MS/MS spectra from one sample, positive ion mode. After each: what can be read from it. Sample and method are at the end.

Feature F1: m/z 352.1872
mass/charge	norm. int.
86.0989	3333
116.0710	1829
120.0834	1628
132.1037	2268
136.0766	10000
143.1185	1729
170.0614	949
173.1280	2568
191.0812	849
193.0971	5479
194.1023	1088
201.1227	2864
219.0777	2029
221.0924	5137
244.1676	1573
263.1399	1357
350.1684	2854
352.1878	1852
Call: Likely formula C17H25N3O5 ([M+H]+, ion C17H26N3O5+). RT = 2.4 min.
Ranked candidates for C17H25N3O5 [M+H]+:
  Gly-Tyr-Leu, CC(C)CC(NC(=O)C(Cc1ccc(O)cc1)NC(=O)CN)C(=O)O, p=18%
  Tyr-Gly-Leu, CC(C)CC(NC(=O)CNC(=O)C(N)Cc1ccc(O)cc1)C(=O)O, p=13%
  Gly-Tyr-Ile, CCC(C)C(NC(=O)C(Cc1ccc(O)cc1)NC(=O)CN)C(=O)O, p=12%
  Tyr-Gly-Ile, CCC(C)C(NC(=O)CNC(=O)C(N)Cc1ccc(O)cc1)C(=O)O, p=7%
  Tyr-Leu-Gly, CC(C)CC(NC(=O)C(N)Cc1ccc(O)cc1)C(=O)NCC(=O)O, p=5%
  other, p=45%

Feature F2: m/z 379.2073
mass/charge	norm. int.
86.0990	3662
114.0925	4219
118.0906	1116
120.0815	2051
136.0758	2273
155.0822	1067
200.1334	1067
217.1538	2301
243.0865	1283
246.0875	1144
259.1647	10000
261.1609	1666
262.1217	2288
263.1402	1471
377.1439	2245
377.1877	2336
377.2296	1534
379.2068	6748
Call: Small ions: 155.0822 C7H11N2O2+, 120.0815 C8H10N+, 114.0925 C6H12NO+. RT = 2.5 min

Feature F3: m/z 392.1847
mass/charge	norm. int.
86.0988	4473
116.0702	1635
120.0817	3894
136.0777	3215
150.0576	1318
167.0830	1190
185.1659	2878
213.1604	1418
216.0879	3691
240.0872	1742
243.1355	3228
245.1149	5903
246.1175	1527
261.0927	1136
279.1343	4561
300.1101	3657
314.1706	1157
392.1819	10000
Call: Small ions: 120.0817 C8H10N+, 116.0702 C5H10NO2+. RT = 2.5 min

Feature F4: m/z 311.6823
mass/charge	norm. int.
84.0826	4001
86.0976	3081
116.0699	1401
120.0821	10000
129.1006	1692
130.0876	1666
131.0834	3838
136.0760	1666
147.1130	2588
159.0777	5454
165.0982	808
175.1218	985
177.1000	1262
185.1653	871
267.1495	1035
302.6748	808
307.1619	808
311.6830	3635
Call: Small ions: 86.0976 C5H12N+. RT = 2.4 min

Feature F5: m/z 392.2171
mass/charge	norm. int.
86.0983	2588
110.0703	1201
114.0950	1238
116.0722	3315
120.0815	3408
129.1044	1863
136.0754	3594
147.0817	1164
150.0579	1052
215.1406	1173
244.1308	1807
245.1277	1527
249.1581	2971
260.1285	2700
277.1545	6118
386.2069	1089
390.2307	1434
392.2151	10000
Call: Small ions: 120.0815 C8H10N+. RT = 2.3 min

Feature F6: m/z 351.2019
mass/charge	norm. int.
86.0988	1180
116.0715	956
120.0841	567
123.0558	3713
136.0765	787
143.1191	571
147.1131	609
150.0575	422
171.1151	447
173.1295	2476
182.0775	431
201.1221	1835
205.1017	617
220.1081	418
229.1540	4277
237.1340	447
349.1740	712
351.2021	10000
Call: Tentative composition C17H27N4O4+. RT = 2.3 min

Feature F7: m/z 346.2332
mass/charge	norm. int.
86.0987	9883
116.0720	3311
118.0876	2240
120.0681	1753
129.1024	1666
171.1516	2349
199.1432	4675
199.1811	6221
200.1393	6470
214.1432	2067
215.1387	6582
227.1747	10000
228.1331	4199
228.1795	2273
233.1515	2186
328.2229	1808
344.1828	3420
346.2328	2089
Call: Losses from the precursor: H2O to 328.2229. Tentative composition C16H32N3O5+. RT = 2.2 min

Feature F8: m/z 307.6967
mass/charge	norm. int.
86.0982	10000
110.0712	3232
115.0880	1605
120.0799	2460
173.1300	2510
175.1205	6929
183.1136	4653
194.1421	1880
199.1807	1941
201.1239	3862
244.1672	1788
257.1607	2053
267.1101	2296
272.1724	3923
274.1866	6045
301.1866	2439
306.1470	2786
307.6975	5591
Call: Unassigned. RT = 2.2 min

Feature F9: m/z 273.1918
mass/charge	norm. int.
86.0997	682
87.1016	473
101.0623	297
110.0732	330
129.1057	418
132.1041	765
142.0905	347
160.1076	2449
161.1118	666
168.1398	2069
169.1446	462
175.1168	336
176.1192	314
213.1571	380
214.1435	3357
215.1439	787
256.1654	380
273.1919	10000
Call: Losses from the precursor: NH3 to 256.1654. Likely formula C12H24N4O3 ([M+H]+, ion C12H25N4O3+). Class: Carboxylic acids and derivatives. This scan alone may not settle the call. RT = 2.4 min.
Ranked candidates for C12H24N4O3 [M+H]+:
  CCC(C)C(NC(=O)CCCCNC(=N)N)C(=O)O (in silico), p=11%
  CC(C)CC(NC(=O)CCCCNC(=N)N)C(=O)O (in silico), p=7%
  other, p=82%

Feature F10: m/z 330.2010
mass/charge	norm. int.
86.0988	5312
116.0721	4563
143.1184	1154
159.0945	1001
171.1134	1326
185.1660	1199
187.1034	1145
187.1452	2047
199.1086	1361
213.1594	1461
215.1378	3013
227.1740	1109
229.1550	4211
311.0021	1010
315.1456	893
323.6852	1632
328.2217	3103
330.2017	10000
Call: Ion formula C15H28N3O5+; adduct and structure open. This scan alone may not settle the call. RT = 2.2 min

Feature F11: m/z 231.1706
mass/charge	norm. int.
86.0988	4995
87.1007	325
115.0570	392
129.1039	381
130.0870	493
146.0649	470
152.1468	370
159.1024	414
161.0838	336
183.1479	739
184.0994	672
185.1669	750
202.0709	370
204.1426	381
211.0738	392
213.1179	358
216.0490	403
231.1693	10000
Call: Losses from the precursor: CH2O2 to 185.1669. Small ions: 159.1024 C8H15O3+, 130.0870 C6H12NO2+. RT = 2.4 min

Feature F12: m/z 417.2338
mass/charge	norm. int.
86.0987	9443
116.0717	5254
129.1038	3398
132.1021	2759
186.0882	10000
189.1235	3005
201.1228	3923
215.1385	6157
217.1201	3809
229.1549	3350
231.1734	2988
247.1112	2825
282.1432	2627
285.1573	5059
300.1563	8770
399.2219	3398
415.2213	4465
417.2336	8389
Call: Likely formula C18H32N4O7 ([M+H]+, ion C18H33N4O7+). RT = 2.3 min

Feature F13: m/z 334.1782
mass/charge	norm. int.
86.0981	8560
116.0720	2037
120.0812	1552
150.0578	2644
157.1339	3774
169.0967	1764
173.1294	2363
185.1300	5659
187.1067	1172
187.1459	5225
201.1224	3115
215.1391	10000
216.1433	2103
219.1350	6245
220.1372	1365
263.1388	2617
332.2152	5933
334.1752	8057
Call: Small ions: 120.0812 C8H10N+. RT = 2.4 min

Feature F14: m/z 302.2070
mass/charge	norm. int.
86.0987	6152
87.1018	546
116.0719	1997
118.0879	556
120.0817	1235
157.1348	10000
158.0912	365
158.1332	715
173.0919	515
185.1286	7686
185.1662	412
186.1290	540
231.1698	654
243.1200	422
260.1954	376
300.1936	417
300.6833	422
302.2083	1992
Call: Likely formula C14H27N3O4 ([M+H]+, ion C14H28N3O4+). This scan alone may not settle the call. RT = 2.3 min.
Ranked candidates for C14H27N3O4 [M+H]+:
  Ala-Leu-Val, CC(C)CC(NC(=O)C(C)N)C(=O)NC(C(=O)O)C(C)C, p=16%
  Ala-Ile-Val, CCC(C)C(NC(=O)C(C)N)C(=O)NC(C(=O)O)C(C)C, p=8%
  Ala-Val-Leu, CC(C)CC(NC(=O)C(NC(=O)C(C)N)C(C)C)C(=O)O, p=3%
  other, p=73%

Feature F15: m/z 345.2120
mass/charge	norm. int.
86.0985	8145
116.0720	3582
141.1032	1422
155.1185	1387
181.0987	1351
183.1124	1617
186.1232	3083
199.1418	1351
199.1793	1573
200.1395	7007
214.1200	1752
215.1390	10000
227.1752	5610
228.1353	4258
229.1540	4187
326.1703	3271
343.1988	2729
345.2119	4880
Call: Likely formula C15H28N4O5 ([M+H]+, ion C15H29N4O5+). RT = 2.2 min

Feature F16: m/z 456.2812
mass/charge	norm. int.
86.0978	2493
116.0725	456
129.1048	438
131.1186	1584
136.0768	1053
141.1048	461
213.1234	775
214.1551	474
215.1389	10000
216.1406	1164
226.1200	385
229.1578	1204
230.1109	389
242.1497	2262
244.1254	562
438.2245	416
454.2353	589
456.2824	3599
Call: Tentative composition C21H38N5O6+. RT = 2.3 min.
Ranked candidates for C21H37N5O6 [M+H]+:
  Gln-Leu-Val-Pro, CC(C)CC(NC(=O)C(N)CCC(N)=O)C(=O)NC(C(=O)N1CCCC1C(=O)O)C(C)C, p=14%
  other, p=86%

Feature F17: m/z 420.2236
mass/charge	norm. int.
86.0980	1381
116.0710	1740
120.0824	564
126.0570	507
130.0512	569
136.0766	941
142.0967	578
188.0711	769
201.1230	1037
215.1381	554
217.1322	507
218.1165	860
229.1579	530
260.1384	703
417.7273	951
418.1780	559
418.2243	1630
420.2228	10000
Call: Likely formula C20H29N5O5 ([M+H]+, ion C20H30N5O5+). This scan alone may not settle the call. RT = 2.3 min.
Ranked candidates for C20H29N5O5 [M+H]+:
  NC(N)=NCCCCC(=O)NC(Cc1ccc(O)cc1)C(=O)N1CCCC1C(=O)O (in silico), p=16%
  other, p=84%

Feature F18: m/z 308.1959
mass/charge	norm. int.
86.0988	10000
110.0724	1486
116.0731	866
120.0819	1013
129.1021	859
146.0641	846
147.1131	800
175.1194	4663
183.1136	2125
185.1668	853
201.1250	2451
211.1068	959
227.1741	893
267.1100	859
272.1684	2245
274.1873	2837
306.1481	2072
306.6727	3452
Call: Tentative composition C16H26N3O3+. Much of the strong signal is not assigned to this ion. RT = 2.2 min

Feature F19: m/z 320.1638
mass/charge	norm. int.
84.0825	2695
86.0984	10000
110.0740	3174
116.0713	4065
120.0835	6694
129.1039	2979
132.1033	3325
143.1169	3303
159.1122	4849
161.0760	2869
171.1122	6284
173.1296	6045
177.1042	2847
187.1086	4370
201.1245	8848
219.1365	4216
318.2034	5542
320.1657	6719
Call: Ion formula C13H26N3O4S+; adduct and structure open. This scan alone may not settle the call. RT = 2.4 min

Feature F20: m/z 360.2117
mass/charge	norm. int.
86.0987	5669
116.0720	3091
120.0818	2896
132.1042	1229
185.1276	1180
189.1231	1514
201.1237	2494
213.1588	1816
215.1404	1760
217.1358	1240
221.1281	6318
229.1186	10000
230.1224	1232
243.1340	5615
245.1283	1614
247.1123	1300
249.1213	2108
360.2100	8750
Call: Small ions: 120.0818 C8H10N+. RT = 2.5 min

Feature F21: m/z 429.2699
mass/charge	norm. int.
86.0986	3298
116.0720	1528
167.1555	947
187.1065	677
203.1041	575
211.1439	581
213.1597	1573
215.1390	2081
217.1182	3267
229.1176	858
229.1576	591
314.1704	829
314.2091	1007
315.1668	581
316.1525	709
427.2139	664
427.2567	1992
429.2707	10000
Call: Ion formula C20H37N4O6+; adduct and structure open. RT = 2.4 min

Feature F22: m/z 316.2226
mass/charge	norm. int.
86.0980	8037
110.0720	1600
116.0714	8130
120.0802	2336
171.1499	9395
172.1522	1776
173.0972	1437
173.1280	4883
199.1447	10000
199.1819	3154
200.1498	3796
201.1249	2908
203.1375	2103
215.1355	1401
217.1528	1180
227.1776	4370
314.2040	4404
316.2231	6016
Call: Likely formula C15H29N3O4 ([M+H]+, ion C15H30N3O4+). This scan alone may not settle the call. RT = 2.2 min

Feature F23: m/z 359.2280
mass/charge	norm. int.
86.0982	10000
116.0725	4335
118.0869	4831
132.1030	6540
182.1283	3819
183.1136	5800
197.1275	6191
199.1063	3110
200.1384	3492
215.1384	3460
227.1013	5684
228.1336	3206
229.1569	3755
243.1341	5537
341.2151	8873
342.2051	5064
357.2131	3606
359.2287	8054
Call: Ion formula C16H31N4O5+; adduct and structure open. This scan alone may not settle the call. RT = 2.3 min

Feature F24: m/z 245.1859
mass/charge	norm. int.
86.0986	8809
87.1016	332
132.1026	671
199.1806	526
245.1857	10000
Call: Ion formula C12H25N2O3+; adduct and structure open. This scan alone may not settle the call. RT = 2.2 min

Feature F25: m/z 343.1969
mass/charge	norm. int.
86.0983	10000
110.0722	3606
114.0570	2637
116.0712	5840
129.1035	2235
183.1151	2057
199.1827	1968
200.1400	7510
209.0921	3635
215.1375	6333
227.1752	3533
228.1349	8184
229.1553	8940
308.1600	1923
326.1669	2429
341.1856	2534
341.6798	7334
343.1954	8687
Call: Losses from the precursor: H2O + NH3 to 308.1600. Small ions: 129.1035 C6H13N2O+, 116.0712 C5H10NO2+. RT = 2.2 min

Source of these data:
Organism: Mus musculus
Acquired on: maXis
Preparation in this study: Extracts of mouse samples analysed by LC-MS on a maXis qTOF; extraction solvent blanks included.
Model: STAM
Genotype: wild type
Data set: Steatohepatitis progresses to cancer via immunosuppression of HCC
